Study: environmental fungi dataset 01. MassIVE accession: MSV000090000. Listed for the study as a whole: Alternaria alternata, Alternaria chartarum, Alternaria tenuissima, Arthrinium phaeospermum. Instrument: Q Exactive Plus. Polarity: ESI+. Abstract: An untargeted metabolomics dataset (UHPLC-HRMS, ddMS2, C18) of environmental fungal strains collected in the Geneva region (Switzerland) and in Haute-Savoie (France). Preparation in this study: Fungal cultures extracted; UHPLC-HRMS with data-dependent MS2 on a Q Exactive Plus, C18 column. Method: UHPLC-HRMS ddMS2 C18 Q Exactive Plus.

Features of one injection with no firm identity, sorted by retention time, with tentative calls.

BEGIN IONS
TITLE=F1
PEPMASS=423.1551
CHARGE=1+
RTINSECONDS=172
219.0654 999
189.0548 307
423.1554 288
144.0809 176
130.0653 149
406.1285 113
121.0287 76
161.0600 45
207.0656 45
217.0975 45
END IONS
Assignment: Low-mass fragments fit 144.0809 C10H10N+, 130.0653 C9H8N+. No confident formula. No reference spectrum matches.

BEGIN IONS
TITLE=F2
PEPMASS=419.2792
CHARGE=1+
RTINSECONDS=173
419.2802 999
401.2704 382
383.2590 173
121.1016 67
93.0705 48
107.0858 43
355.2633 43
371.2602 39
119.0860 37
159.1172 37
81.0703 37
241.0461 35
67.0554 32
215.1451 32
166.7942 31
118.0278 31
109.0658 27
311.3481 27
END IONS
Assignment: Low-mass fragments fit 159.1172 C12H15+, 121.1016 C9H13+, 119.0860 C9H11+, 107.0858 C8H11+, 81.0703 C6H9+. No confident formula. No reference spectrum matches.

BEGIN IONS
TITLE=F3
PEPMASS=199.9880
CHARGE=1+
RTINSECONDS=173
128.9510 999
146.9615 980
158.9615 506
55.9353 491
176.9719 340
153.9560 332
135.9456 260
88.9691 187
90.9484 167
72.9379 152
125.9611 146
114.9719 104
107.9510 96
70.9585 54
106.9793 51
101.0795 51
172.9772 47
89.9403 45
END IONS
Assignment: Reads as inorganic or metal-containing ion. Estimated probability 0.80.
